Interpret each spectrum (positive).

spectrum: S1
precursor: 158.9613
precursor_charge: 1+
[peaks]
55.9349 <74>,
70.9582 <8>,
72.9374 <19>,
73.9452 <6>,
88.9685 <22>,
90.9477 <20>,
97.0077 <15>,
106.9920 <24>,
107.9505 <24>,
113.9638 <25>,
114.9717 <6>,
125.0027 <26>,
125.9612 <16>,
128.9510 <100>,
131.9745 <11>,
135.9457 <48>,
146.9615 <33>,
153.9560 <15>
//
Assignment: Reads as inorganic or metal-containing ion. Elutes at 522 s.

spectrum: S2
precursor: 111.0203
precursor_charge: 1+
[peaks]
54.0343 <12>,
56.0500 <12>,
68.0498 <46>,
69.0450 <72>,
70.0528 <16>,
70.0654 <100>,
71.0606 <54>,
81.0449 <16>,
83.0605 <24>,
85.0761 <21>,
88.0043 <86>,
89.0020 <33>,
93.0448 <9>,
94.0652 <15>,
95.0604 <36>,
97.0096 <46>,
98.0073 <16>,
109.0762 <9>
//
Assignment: No annotation. Elutes at 487 s.

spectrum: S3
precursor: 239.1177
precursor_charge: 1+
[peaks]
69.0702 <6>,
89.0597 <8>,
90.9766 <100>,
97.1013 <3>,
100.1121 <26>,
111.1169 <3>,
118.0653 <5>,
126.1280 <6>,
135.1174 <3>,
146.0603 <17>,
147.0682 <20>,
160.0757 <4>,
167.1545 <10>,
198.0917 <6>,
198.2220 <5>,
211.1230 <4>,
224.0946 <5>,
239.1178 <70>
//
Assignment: Ion formula C15H15N2O+; adduct and structure open. This scan alone may not settle the call. Elutes at 498 s.

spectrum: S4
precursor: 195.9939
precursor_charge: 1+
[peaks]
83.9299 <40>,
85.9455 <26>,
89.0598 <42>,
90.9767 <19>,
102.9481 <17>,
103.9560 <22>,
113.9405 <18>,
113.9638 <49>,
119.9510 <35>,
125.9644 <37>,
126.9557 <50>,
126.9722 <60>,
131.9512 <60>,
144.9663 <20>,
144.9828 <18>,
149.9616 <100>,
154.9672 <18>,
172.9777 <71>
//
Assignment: Reads as inorganic or metal-containing ion. Elutes at 523 s.

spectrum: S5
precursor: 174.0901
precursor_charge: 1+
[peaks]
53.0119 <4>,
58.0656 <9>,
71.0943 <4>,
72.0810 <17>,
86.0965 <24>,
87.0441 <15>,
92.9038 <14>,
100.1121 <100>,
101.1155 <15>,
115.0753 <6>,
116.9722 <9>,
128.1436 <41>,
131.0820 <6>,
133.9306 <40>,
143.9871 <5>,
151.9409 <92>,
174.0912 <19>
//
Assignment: Fragments with one fitting formula: 115.0753 C6H11O2+, 100.1121 C6H14N+, 86.0965 C5H12N+, 72.0810 C4H10N+, 58.0656 C3H8N+. Elutes at 500 s.

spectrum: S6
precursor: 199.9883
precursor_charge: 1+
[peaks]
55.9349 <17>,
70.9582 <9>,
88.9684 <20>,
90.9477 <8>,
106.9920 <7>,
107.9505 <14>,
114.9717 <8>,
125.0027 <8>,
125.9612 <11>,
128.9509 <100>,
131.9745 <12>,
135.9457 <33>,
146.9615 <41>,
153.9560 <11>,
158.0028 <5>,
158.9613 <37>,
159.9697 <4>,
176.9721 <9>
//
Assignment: Reads as inorganic or metal-containing ion. Elutes at 521 s.

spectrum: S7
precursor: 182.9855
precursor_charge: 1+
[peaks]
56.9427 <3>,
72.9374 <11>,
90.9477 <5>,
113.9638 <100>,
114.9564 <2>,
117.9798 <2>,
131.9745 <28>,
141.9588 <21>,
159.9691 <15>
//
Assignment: Reads as inorganic or metal-containing ion. Elutes at 514 s.

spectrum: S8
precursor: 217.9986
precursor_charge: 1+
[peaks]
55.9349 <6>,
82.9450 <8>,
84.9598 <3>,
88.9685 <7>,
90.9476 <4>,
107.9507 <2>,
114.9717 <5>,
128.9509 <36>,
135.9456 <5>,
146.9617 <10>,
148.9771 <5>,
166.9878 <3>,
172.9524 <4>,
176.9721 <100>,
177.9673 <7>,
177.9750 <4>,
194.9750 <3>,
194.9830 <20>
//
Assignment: Reads as inorganic or metal-containing ion. Elutes at 514 s.

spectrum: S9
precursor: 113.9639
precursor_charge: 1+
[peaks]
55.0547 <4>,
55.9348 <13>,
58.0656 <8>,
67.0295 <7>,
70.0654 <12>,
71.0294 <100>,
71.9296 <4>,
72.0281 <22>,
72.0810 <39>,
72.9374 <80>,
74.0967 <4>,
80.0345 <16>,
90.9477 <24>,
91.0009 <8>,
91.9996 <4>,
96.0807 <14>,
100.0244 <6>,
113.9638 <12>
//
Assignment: Probably not a sample metabolite as such: iron adduct ion, FeC2H4NO+. This scan alone may not settle the call. Elutes at 514 s.

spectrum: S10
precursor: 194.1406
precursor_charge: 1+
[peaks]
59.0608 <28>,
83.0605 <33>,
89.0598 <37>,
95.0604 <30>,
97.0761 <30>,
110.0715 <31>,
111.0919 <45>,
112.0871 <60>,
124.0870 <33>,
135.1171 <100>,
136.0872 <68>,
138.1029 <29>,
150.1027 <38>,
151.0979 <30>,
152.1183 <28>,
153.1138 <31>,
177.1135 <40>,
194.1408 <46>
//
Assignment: Best ion formula, uncertain: C9H16N5+. This scan alone may not settle the call. Elutes at 484 s.
Peak formulas, by exact mass: 59.0608 = C2H7N2+; 83.0605 = C4H7N2+; 95.0604 = C5H7N2+ (loss of C4H9N3); 97.0761 = C5H9N2+ (loss of C4H7N3); 110.0715 = C5H8N3+ (loss of C4H8N2); 111.0919 = C6H11N2+ (loss of C3H5N3); 112.0871 = C5H10N3+ (loss of C4H6N2); 124.0870 = C6H10N3+ (loss of C3H6N2); 136.0872 = C7H10N3+ (loss of C2H6N2); 138.1029 = C7H12N3+ (loss of C2H4N2); 150.1027 = C8H12N3+ (loss of CH4N2); 151.0979 = C7H11N4+ (loss of C2H5N); 152.1183 = C8H14N3+ (loss of CH2N2); 153.1138 = C7H13N4+ (loss of C2H3N); 194.1408 = C9H16N5+ (precursor)

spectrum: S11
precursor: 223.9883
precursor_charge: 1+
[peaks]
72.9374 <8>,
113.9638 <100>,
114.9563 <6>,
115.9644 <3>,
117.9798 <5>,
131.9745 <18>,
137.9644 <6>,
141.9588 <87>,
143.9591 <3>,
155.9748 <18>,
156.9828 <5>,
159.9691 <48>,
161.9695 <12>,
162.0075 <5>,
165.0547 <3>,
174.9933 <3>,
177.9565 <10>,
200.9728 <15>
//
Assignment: Reads as inorganic or metal-containing ion. Elutes at 512 s.

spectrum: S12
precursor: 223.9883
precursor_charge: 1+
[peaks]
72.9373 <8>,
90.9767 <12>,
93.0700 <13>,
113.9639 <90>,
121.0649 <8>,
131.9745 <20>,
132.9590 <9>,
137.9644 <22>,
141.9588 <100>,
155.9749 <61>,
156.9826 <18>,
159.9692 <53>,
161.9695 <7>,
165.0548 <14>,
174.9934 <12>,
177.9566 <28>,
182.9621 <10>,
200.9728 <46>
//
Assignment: Reads as inorganic or metal-containing ion. Elutes at 523 s.

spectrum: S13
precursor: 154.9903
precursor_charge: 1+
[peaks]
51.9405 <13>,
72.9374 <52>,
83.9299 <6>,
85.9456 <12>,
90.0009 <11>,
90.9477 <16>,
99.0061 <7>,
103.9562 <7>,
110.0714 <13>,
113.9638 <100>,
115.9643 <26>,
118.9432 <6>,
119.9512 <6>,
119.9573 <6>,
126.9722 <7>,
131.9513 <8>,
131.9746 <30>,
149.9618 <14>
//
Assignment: Reads as inorganic or metal-containing ion. Elutes at 504 s.

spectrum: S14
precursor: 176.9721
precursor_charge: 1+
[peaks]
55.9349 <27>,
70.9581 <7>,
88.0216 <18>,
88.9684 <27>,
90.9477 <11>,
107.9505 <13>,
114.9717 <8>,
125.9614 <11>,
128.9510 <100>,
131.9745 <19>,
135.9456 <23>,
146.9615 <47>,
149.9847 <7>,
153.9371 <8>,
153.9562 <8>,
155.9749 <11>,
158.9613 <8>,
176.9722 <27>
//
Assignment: Reads as inorganic or metal-containing ion. Elutes at 510 s.

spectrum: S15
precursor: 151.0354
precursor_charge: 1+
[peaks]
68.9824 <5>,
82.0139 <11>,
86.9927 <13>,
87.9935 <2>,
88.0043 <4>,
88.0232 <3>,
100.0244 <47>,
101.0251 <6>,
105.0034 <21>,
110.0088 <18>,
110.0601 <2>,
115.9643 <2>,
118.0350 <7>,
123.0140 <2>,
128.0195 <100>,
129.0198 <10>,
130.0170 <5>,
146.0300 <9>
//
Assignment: Probably not a sample metabolite as such: magnesium adduct ion, MgC5H7N2O2+. Elutes at 515 s.

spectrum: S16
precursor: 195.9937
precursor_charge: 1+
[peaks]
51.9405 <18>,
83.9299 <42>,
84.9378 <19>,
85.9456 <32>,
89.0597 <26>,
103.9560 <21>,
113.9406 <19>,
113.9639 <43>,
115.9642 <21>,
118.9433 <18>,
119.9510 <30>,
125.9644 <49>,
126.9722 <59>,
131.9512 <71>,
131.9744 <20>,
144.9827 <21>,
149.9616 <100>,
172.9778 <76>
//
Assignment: Reads as inorganic or metal-containing ion. Elutes at 502 s.

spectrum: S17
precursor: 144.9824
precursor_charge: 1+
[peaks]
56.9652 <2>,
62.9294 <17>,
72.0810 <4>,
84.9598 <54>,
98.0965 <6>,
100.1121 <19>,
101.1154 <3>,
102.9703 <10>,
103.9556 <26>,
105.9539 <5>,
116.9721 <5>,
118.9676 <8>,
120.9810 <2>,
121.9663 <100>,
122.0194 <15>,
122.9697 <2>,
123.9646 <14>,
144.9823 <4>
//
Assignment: Reads as inorganic or metal-containing ion. Elutes at 515 s.

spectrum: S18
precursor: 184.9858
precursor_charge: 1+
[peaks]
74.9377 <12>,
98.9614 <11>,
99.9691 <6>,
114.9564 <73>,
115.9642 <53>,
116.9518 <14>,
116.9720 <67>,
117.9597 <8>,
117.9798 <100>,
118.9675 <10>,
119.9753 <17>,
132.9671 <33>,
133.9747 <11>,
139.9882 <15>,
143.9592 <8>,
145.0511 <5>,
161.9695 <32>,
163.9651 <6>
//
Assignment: Reads as inorganic or metal-containing ion. Elutes at 488 s.

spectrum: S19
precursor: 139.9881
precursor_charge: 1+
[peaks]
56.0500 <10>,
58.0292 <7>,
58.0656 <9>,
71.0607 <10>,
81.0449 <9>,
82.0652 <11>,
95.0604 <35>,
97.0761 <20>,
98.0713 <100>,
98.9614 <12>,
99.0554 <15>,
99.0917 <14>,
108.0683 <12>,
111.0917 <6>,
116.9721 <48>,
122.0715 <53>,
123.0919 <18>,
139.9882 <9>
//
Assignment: No confident match or formula. Elutes at 483 s.

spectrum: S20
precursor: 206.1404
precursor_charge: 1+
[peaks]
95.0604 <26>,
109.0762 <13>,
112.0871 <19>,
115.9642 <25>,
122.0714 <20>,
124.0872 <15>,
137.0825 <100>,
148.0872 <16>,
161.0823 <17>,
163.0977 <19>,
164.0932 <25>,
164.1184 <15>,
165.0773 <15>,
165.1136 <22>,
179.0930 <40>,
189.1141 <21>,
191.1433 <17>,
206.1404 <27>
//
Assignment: Best ion formula, uncertain: C10H16N5+. Elutes at 490 s.
Peak formulas, by exact mass: 95.0604 = C5H7N2+; 109.0762 = C6H9N2+ (loss of C4H7N3); 112.0871 = C5H10N3+ (loss of C5H6N2); 122.0714 = C6H8N3+ (loss of C4H8N2); 124.0872 = C6H10N3+ (loss of C4H6N2); 137.0825 = C6H9N4+ (loss of C4H7N); 148.0872 = C8H10N3+ (loss of C2H6N2); 161.0823 = C8H9N4+ (loss of C2H7N); 163.0977 = C8H11N4+ (loss of C2H5N); 164.0932 = C7H10N5+ (loss of C3H6); 164.1184 = C9H14N3+ (loss of CH2N2); 165.1136 = C8H13N4+ (loss of C2H3N); 189.1141 = C10H13N4+ (loss of NH3); 206.1404 = C10H16N5+ (precursor)

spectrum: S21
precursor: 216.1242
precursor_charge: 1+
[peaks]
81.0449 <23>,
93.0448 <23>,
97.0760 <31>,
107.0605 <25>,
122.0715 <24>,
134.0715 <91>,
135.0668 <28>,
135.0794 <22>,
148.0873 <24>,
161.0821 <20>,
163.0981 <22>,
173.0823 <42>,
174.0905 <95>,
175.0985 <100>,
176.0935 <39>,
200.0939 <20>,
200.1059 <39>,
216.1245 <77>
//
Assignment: Best ion formula, uncertain: C11H14N5+. This ion alone may not settle the call. Elutes at 483 s.
Peak formulas, by exact mass: 81.0449 = C4H5N2+; 93.0448 = C5H5N2+; 97.0760 = C5H9N2+; 107.0605 = C6H7N2+; 122.0715 = C6H8N3+ (loss of C5H6N2); 134.0715 = C7H8N3+ (loss of C4H6N2); 135.0668 = C6H7N4+ (loss of C5H7N); 135.0794 = C7H9N3+•; 148.0873 = C8H10N3+ (loss of C3H4N2); 161.0821 = C8H9N4+ (loss of C3H5N); 163.0981 = C8H11N4+ (loss of C3H3N); 173.0823 = C9H9N4+ (loss of C2H5N); 174.0905 = C9H10N4+•; 175.0985 = C9H11N4+ (loss of C2H3N); 176.0935 = C8H10N5+ (loss of C3H4); 200.0939 = C10H10N5+ (loss of CH4); 200.1059 = C11H12N4+•; 216.1245 = C11H14N5+ (precursor)

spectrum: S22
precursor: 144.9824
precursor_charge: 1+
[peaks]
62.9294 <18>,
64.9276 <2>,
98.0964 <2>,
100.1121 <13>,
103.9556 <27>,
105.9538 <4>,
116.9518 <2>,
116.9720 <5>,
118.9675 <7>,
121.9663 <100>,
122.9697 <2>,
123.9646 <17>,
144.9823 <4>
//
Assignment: Reads as inorganic or metal-containing ion. Elutes at 505 s.

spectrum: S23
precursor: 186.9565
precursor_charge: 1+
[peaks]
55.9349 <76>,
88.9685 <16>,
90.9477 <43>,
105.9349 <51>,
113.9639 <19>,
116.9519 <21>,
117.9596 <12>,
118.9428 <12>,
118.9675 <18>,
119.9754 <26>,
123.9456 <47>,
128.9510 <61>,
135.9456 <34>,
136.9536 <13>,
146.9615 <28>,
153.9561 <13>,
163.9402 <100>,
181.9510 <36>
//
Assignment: Reads as inorganic or metal-containing ion. Elutes at 520 s.

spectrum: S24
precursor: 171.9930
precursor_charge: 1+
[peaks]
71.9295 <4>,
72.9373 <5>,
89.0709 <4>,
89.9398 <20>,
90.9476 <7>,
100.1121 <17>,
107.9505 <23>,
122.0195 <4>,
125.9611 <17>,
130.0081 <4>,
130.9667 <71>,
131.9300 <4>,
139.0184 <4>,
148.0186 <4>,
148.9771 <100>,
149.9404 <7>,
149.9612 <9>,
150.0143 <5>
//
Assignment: Reads as inorganic or metal-containing ion. Elutes at 519 s.

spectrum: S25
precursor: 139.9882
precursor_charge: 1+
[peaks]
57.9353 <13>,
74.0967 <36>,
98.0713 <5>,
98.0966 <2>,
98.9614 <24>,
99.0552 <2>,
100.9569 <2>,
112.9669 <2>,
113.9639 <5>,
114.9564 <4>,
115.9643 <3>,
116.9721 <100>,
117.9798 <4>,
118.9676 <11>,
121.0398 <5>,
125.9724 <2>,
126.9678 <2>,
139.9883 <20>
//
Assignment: Reads as inorganic or metal-containing ion. Elutes at 498 s.

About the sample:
Organism: Mus musculus
Mass spectrometer: Q Exactive
Study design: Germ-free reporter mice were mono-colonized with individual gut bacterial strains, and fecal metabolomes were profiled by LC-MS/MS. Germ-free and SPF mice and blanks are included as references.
Treatment: mono-colonized with Bifidobacterium adolescentis
Material: feces
Study: Mono-Colonized GF Reporter Mice
Repository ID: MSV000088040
